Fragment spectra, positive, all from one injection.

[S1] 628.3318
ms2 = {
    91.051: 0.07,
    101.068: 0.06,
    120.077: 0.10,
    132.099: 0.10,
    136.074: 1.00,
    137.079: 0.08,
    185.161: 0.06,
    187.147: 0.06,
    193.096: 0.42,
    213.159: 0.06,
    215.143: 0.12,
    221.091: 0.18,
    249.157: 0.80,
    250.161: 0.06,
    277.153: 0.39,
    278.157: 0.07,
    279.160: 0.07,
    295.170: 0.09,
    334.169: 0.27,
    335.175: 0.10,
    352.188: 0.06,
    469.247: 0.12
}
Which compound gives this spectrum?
[M+H]+ of C32H45N5O8; a weak lead is CC(C)CC(NC(=O)C(Cc1ccc(O)cc1)NC(=O)CNC(=O)C(CC(C)C)NC(=O)C(N)Cc1ccc(O)cc1)C(=O)O or something close to it. Class: Polypeptides. Estimated probability 0.52. RT 4.0 min.
Structure candidates for C32H45N5O8 [M+H]+, most likely first: 0.41 CC(C)CC(NC(=O)C(Cc1ccc(O)cc1)NC(=O)CNC(=O)C(CC(C)C)NC(=O)C(N)Cc1ccc(O)cc1)C(=O)O; 0.05 CCC(C)C(NC(=O)C(N)Cc1ccc(O)cc1)C(=O)NCC(=O)NC(Cc1ccc(O)cc1)C(=O)NC(CC(C)C)C(=O)O (in silico); 0.54 other
Annotated peaks: 91.051 = C2H7N2O2+; 136.074 = C8H10NO+; 187.147 = C14H19+; 193.096 = C10H13N2O2+; 213.159 = C11H21N2O2+; 215.143 = C15H19O+; 221.091 = C11H13N2O3+; 249.157 = C14H21N2O2+; 334.169 = C12H24N5O6+; 352.188 = C22H26NO3+

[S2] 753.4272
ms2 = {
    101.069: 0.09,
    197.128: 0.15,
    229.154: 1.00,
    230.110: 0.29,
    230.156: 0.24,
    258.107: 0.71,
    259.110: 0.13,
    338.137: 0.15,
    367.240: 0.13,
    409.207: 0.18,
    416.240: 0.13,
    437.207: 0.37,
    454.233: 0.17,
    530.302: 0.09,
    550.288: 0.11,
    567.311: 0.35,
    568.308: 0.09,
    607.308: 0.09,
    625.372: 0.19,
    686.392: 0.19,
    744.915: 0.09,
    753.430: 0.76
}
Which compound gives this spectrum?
Fragments with one fitting formula: 101.069 C4H9N2O+. Candidate ion formulas, none certain: C33H57N10O10+ (score 0.11, explains 100%). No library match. RT 4.2 min.

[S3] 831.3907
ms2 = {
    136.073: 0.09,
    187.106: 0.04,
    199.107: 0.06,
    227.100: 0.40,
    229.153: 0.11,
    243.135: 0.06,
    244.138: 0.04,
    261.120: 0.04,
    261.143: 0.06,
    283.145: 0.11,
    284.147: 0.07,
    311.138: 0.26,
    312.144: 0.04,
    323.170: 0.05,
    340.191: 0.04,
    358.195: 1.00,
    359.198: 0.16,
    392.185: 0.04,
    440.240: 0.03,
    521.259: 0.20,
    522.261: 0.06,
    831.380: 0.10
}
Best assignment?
[M+H]+ of C43H54N6O11; a weak lead is CC(C)CC(NC(=O)C(CCC(=O)O)NC(=O)C1CCCN1C(=O)C(Cc1ccc(O)cc1)NC(=O)C(Cc1ccccc1)NC(=O)C(N)Cc1ccc(O)cc1)C(=O)O or something close to it. Class: Polypeptides. Estimated probability 0.52. RT 4.2 min.
Structure candidates for C43H54N6O11 [M+H]+, most likely first: 0.38 CC(C)CC(NC(=O)C(CCC(=O)O)NC(=O)C1CCCN1C(=O)C(Cc1ccc(O)cc1)NC(=O)C(Cc1ccccc1)NC(=O)C(N)Cc1ccc(O)cc1)C(=O)O; 0.62 other
Annotated peaks: 136.073 = C8H10NO+; 199.107 = C9H15N2O3+; 229.153 = C11H21N2O3+; 244.138 = C9H18N5O3+; 831.380 = C43H55N6O11+ precursor

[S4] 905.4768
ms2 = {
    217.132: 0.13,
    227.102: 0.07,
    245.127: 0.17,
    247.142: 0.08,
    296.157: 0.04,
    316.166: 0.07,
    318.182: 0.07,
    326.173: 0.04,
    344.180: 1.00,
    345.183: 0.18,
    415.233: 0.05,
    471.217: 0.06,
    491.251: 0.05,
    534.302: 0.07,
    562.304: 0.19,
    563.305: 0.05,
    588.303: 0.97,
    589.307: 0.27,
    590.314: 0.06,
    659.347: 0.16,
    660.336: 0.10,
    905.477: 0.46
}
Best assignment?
[M+H]+ of C46H64N8O11; a weak lead is CC(NC(=O)C(NC(=O)C(N)Cc1ccccc1)C(C)C)C(=O)N1CCCC1C(=O)NC(Cc1ccccc1)C(=O)N1CCCC1C(=O)NC(CCC(=O)O)C(=O)NC(C(=O)O)C(C)C or something close to it. Class: Carboxylic acids and derivatives. Estimated probability 0.65. RT 4.3 min.
Structure candidates for C46H64N8O11 [M+H]+, most likely first: 0.65 CC(NC(=O)C(NC(=O)C(N)Cc1ccccc1)C(C)C)C(=O)N1CCCC1C(=O)NC(Cc1ccccc1)C(=O)N1CCCC1C(=O)NC(CCC(=O)O)C(=O)NC(C(=O)O)C(C)C; 0.35 other
Annotated peaks: 217.132 = C13H17N2O+; 247.142 = C14H19N2O2+; 905.477 = C46H65N8O11+ precursor

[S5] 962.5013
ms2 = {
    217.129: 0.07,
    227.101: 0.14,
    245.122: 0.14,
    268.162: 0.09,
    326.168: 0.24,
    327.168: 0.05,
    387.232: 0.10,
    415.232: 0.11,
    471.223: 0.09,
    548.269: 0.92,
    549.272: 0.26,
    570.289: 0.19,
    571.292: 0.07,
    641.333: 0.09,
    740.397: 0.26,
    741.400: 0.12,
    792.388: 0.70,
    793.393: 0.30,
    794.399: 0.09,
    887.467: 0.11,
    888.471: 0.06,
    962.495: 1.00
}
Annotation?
Ion C48H68N9O12+, likely [M+H]+ of C48H67N9O12; structure open. Class: Carboxylic acids and derivatives. Estimated probability 0.84. RT 4.3 min.
Structure candidates for C48H67N9O12 [M+H]+, most likely first: 0.14 CC(NC(=O)C(N)C(C)C)C(=O)N1CCCC1C(=O)NC(Cc1ccccc1)C(=O)N1CCCC1C(=O)NC(CCC(=O)O)C(=O)NC(C(=O)NC(Cc1ccccc1)C(=O)NCC(=O)O)C(C)C (in silico); 0.86 other

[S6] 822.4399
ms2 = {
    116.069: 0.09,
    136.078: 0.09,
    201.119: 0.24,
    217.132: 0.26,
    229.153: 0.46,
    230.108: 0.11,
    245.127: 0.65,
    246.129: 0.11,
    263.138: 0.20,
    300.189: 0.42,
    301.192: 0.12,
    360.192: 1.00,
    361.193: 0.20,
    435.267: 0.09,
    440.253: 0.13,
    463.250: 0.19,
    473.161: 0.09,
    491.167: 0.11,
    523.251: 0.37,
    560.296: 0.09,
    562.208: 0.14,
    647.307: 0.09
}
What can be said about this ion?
Ion C42H60N7O10+, likely [M+H]+ of C42H59N7O10; structure open. This scan alone may not settle the call. Estimated probability 0.82. RT 4.3 min.
Structure candidates for C42H59N7O10 [M+H]+, most likely first: 0.09 CC(C)CC(NC(=O)C(N)CO)C(=O)NC(C(=O)NC(Cc1ccc(O)cc1)C(=O)N1CCCC1C(=O)NC(Cc1ccccc1)C(=O)N1CCCC1C(=O)O)C(C)C (in silico); 0.03 CCC(C)C(NC(=O)C(N)CO)C(=O)NC(C(=O)NC(Cc1ccc(O)cc1)C(=O)N1CCCC1C(=O)NC(Cc1ccccc1)C(=O)N1CCCC1C(=O)O)C(C)C (in silico); 0.88 other
Annotated peaks: 116.069 = C5H10NO2+; 217.132 = C13H17N2O+; 229.153 = C11H21N2O3+; 245.127 = C14H17N2O2+

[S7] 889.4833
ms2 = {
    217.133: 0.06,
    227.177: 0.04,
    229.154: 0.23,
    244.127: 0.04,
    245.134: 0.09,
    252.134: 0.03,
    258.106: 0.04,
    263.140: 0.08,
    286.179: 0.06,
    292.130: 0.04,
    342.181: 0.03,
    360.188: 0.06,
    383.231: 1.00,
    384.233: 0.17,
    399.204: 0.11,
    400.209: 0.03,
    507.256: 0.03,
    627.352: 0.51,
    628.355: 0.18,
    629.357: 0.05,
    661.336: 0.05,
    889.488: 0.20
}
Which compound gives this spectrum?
Ion C46H65N8O10+, likely [M+H]+ of C46H64N8O10; structure open. Estimated probability 0.74. RT 4.3 min.
Structure candidates for C46H64N8O10 [M+H]+, most likely first: 0.17 CCC(C)C(NC(=O)C1CCCN1C(=O)CNC(=O)C1CCCN1C(=O)C(Cc1ccccc1)NC(=O)C1CCCN1C(=O)C(Cc1ccc(O)cc1)NC(=O)C(N)C(C)C)C(=O)O; 0.83 other
Annotated peaks: 217.133 = C13H17N2O+; 263.140 = C19H19O+

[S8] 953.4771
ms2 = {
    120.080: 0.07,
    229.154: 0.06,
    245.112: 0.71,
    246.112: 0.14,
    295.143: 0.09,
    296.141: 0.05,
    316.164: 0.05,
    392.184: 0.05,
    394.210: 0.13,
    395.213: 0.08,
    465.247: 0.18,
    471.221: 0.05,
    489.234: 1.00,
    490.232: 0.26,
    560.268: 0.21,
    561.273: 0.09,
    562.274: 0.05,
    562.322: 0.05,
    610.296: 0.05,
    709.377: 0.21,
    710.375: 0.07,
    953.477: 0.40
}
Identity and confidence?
Tentative composition C50H65N8O11+. Estimated probability 0.66. RT 4.4 min.
Structure candidates for C50H64N8O11 [M+H]+, most likely first: 0.12 CC(NC(=O)C(NC(=O)C(Cc1ccccc1)NC(=O)C(N)Cc1ccccc1)C(C)C)C(=O)N1CCCC1C(=O)NC(Cc1ccccc1)C(=O)N1CCCC1C(=O)NC(CCC(=O)O)C(=O)O (in silico); 0.88 other
Annotated peaks: 120.080 = C8H10N+; 953.477 = C50H65N8O11+ precursor

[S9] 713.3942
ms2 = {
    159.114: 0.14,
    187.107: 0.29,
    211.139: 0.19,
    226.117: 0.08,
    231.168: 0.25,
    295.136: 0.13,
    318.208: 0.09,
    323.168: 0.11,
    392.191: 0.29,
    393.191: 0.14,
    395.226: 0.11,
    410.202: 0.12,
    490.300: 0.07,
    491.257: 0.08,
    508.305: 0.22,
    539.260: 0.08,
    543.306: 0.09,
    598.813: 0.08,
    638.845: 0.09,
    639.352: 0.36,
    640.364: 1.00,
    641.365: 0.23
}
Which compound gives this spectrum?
No confident formula. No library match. RT 4.4 min.

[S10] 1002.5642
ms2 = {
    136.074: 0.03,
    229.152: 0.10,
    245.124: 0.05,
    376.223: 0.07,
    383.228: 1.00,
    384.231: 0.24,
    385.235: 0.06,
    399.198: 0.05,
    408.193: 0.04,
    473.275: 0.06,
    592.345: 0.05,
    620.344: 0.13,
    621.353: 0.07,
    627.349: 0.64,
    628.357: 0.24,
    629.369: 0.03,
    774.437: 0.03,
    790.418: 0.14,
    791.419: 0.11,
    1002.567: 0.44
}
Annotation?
Ion C52H76N9O11+, likely [M+H]+ of C52H75N9O11; structure open. Estimated probability 0.88. RT 4.5 min.

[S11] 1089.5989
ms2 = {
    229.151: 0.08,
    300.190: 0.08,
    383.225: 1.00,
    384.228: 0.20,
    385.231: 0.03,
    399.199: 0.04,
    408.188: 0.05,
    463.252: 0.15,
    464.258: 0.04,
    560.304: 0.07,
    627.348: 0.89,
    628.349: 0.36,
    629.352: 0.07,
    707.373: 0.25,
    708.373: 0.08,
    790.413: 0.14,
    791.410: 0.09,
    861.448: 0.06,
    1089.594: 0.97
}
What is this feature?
[M+H]+ of C55H80N10O13; a weak lead is CCC(C)C(NC(=O)C1CCCN1C(=O)CNC(=O)C1CCCN1C(=O)C(Cc1ccccc1)NC(=O)C1CCCN1C(=O)C(Cc1ccc(O)cc1)NC(=O)C(NC(=O)C(CC(C)C)NC(=O)C(N)CO)C(C)C)C(=O)O or something close to it. Class: Polypeptides. Estimated probability 0.51. RT 4.5 min.
Structure candidates for C55H80N10O13 [M+H]+, most likely first: 0.51 CCC(C)C(NC(=O)C1CCCN1C(=O)CNC(=O)C1CCCN1C(=O)C(Cc1ccccc1)NC(=O)C1CCCN1C(=O)C(Cc1ccc(O)cc1)NC(=O)C(NC(=O)C(CC(C)C)NC(=O)C(N)CO)C(C)C)C(=O)O; 0.49 other

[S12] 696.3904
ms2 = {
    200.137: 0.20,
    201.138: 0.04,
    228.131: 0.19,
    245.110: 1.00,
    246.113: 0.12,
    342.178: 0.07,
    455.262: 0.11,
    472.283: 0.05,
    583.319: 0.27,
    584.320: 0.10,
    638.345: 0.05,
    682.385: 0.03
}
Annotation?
No confident formula. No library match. RT 4.6 min.

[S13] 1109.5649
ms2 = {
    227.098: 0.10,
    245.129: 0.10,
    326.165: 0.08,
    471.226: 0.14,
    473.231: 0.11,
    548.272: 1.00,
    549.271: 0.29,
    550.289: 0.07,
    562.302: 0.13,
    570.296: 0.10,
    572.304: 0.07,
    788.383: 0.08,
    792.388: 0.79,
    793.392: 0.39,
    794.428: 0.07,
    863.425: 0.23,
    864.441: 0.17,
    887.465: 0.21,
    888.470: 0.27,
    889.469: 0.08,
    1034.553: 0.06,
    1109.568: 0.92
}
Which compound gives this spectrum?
Tentative composition C57H77N10O13+. Estimated probability 0.69. RT 4.6 min.
Structure candidates for C57H76N10O13 [M+H]+, most likely first: 0.14 CC(NC(=O)C(NC(=O)C(N)Cc1ccccc1)C(C)C)C(=O)N1CCCC1C(=O)NC(Cc1ccccc1)C(=O)N1CCCC1C(=O)NC(CCC(=O)O)C(=O)NC(C(=O)NC(Cc1ccccc1)C(=O)NCC(=O)O)C(C)C; 0.86 other

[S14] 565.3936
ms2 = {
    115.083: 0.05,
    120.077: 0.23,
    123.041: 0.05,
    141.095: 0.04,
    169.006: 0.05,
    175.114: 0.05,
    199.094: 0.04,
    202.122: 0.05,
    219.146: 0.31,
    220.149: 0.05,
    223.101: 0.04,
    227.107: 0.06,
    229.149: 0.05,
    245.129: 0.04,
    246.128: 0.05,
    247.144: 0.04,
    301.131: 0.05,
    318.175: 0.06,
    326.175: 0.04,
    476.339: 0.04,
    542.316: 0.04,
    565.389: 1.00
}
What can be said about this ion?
No confident formula. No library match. RT 4.6 min.

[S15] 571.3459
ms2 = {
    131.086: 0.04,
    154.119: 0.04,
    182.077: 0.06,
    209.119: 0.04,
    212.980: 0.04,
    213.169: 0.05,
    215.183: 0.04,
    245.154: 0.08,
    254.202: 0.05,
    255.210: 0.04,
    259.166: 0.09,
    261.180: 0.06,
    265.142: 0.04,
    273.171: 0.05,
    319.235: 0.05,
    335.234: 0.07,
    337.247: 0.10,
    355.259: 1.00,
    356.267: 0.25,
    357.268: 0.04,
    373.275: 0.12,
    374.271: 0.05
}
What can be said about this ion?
Ion C30H51O10+, likely [M+H]+ of C30H50O10; structure open. Much of the strong signal is not assigned to this ion. RT 5.0 min.

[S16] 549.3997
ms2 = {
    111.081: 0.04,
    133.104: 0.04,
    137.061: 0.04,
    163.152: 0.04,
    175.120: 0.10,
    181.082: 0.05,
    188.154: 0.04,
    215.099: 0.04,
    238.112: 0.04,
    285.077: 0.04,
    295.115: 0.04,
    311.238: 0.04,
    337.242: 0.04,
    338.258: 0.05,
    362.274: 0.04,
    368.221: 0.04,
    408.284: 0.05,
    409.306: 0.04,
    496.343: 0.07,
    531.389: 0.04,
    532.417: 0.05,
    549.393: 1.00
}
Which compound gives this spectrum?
[M+H]+ of C30H52N4O5; probably Arg-UDCA, CC(CCC(=O)NC(CCCNC(=N)N)C(=O)O)C1CCC2C3C(O)CC4CC(O)CCC4(C)C3CCC12C or a near isomer. Class: Steroids and steroid derivatives. This scan alone may not settle the call. Estimated probability 0.78. RT 5.0 min.
Structure candidates for C30H52N4O5 [M+H]+, most likely first: 0.09 Arg-UDCA, CC(CCC(=O)NC(CCCNC(=N)N)C(=O)O)C1CCC2C3C(O)CC4CC(O)CCC4(C)C3CCC12C; 0.04 Arg-DCA, CC(CCC(=O)NC(CCCNC(=N)N)C(=O)O)C1CCC2C3CCC4CC(O)CCC4(C)C3CC(O)C12C; 0.87 other
Annotated peaks: 111.081 = C7H11O+; 175.120 = C11H15N2+; 181.082 = C5H13N2O5+; 215.099 = C9H15N2O4+; 496.343 = C30H46N3O3+ (loss of 2 H2O + NH3); 531.389 = C30H51N4O4+ (loss of H2O); 549.393 = C30H53N4O5+ precursor

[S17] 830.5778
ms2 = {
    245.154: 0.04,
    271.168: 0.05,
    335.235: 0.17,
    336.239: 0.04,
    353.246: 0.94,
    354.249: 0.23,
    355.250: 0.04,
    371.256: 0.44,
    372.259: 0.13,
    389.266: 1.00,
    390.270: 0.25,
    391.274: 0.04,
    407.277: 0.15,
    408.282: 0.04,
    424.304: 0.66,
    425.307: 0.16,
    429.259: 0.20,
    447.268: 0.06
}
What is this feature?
[2M+NH4]+ of C24H38O5, probably 3-alpha-7-beta-12-keto, CC(CCC(=O)O)C1CCC2C3C(O)CC4CC(O)CCC4(C)C3CC(=O)C12C. Class: Steroids and steroid derivatives. This ion alone may not settle the call. Estimated probability 0.71. RT 5.1 min.
Annotated peaks: 271.168 = C18H23O2+; 335.235 = C24H31O+; 371.256 = C24H35O3+; 389.266 = C24H37O4+; 407.277 = C24H39O5+; 424.304 = C24H42NO5+; 429.259 = C26H37O5+

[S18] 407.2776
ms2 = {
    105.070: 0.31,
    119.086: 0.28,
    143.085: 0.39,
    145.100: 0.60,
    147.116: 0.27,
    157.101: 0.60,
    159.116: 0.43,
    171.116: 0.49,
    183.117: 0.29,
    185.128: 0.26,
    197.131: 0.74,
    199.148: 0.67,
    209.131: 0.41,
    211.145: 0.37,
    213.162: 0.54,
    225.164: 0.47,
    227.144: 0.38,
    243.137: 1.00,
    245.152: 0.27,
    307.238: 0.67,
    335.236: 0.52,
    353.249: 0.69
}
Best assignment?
[M+H]+ of C24H38O5, probably 3-alpha-7-beta-12-keto, CC(CCC(=O)O)C1CCC2C3C(O)CC4CC(O)CCC4(C)C3CC(=O)C12C. Class: Steroids and steroid derivatives. Estimated probability 0.77. RT 5.2 min.
Structure candidates for C24H38O5 [M+H]+, most likely first: 0.77 3-alpha-7-beta-12-keto, CC(CCC(=O)O)C1CCC2C3C(O)CC4CC(O)CCC4(C)C3CC(=O)C12C; 0.03 CC(CCC(=O)O)C1CC(=O)C2C3CCC4CC(O)CCC4(C)C3CC(O)C12C; 0.20 other
Annotated peaks: 105.070 = C8H9+; 143.085 = C11H11+; 145.100 = C11H13+; 147.116 = C11H15+; 157.101 = C12H13+; 159.116 = C12H15+; 171.116 = C13H15+; 197.131 = C15H17+; 199.148 = C15H19+; 209.131 = C16H17+; 211.145 = C16H19+; 213.162 = C16H21+; 245.152 = C16H21O2+; 307.238 = C23H31+; 335.236 = C24H31O+ (loss of H8O4)

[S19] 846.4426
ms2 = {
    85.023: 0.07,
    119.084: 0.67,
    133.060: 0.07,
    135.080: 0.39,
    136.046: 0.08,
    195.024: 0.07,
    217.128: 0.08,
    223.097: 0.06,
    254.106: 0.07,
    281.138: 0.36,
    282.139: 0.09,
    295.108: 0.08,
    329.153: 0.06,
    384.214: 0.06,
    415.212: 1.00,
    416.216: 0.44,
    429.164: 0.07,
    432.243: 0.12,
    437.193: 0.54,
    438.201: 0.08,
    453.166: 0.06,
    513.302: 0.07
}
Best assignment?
Tentative composition C48H64NO12+. This ion alone may not settle the call. Estimated probability 0.65. RT 6.1 min.
Annotated peaks: 119.084 = C9H11+; 135.080 = C9H11O+; 281.138 = C15H21O5+; 295.108 = C22H15O+; 384.214 = C23H30NO4+; 432.243 = C17H38NO11+; 438.201 = C29H28NO3+; 513.302 = C27H45O9+

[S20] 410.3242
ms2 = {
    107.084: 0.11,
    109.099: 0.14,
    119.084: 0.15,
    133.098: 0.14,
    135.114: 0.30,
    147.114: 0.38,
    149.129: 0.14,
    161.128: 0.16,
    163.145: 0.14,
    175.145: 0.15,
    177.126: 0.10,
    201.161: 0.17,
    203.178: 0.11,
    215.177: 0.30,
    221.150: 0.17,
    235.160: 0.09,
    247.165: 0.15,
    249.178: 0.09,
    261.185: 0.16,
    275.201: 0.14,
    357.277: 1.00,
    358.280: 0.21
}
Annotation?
[M+NH4]+ of C24H40O4; probably Deoxycholic acid, CC(CCC(=O)O)C1CCC2C3CCC4CC(O)CCC4(C)C3CC(O)C12C or a near isomer. Class: Steroids and steroid derivatives. Estimated probability 0.82. RT 6.3 min.
Structure candidates for C24H40O4 [M+NH4]+, most likely first: 0.40 Deoxycholic acid, CC(CCC(=O)O)C1CCC2C3CCC4CC(O)CCC4(C)C3CC(O)C12C; 0.08 Hyodeoxycholic acid, CC(CCC(=O)O)C1CCC2C3CC(O)C4CC(O)CCC4(C)C3CCC12C; 0.08 ChenoDeoxyCholic acid, CC(CCC(=O)O)C1CCC2C3C(O)CC4CC(O)CCC4(C)C3CCC12C; 0.04 CC(CCC(=O)O)C1CCC2C3CCC4CC(O)CCC4(C)C3C(O)CC12C; 0.04 11beta,12beta-Dihydroxy-5beta-cholan-24-oic Acid, CC(CCC(=O)O)C1CCC2C3CCC4CCCCC4(C)C3C(O)C(O)C12C; 0.36 other
Annotated peaks: 107.084 = C8H11+; 109.099 = C8H13+; 119.084 = C9H11+; 135.114 = C10H15+; 147.114 = C11H15+; 149.129 = C11H17+; 163.145 = C12H19+; 175.145 = C13H19+; 177.126 = C12H17O+; 201.161 = C15H21+; 203.178 = C15H23+; 215.177 = C16H23+; 221.150 = C14H21O2+; 357.277 = C24H37O2+ (loss of 2 H2O + NH3)

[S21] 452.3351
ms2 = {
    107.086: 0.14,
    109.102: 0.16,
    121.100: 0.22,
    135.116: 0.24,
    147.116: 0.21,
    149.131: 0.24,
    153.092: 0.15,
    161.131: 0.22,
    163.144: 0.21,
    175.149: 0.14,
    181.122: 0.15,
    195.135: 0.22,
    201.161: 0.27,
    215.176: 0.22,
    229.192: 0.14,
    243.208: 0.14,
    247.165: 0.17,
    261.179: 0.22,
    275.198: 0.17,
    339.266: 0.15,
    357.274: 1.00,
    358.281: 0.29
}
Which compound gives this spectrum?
[M+NH4]+ of C26H42O5; a weak lead is CC(=O)OC1CC2C(CCC3CC(O)CCC32C)C2CCC(C(C)CCC(=O)O)C12C or something close to it. Class: Steroids and steroid derivatives. Estimated probability 0.50. RT 6.3 min.
Structure candidates for C26H42O5 [M+NH4]+, most likely first: 0.21 CC(=O)OC1CCC2(C)C(CCC3C2CC(O)C2(C)C(C(C)CCC(=O)O)CCC32)C1; 0.08 CC(=O)OC1CC2CC(O)CCC2(C)C2CCC3(C)C(C(C)CCC(=O)O)CCC3C12; 0.08 CC(=O)OC1CC2C(CCC3CC(O)CCC32C)C2CCC(C(C)CCC(=O)O)C12C; 0.07 CC(=O)OC1CCC2(C)C(C1)CC(O)C1C2CCC2(C)C(C(C)CCC(=O)O)CCC12; 0.04 CC(=O)OC1CCC2(C)C3CCC4(C)C(C(C)CCC(=O)O)CCC4C3CCC2(O)C1; 0.52 other
Annotated peaks: 107.086 = C8H11+; 109.102 = C8H13+; 121.100 = C9H13+; 135.116 = C10H15+; 147.116 = C11H15+; 149.131 = C11H17+; 161.131 = C12H17+; 181.122 = C11H17O2+; 195.135 = C12H19O2+; 201.161 = C15H21+; 215.176 = C16H23+; 229.192 = C17H25+; 243.208 = C18H27+; 247.165 = C16H23O2+; 261.179 = C17H25O2+; 275.198 = C18H27O2+; 339.266 = C24H35O+; 357.274 = C24H37O2+ (loss of C2H9NO3)

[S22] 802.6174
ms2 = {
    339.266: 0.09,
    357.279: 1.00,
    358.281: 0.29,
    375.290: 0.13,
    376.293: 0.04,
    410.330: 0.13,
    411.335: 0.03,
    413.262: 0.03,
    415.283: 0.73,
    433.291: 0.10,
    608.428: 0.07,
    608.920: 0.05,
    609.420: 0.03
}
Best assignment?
[2M+NH4]+ of C24H40O4; a weak lead is Deoxycholic acid, CC(CCC(=O)O)C1CCC2C3CCC4CC(O)CCC4(C)C3CC(O)C12C or something close to it. This ion alone may not settle the call. Estimated probability 0.59. RT 6.3 min.
Annotated peaks: 339.266 = C24H35O+; 357.279 = C24H37O2+; 415.283 = C26H39O4+; 433.291 = C26H41O5+

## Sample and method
Organism: Mus musculus
Instrument: maXis
Preparation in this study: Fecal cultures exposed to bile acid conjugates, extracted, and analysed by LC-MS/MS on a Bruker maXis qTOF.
Dose: 5 uM
Treatment: Tyr-conjugated bile acid
Material: fecal culture
Method: LC-MS maXis
Project: Fecul Cultures with Microbially Conjugated Bile Acids
MassIVE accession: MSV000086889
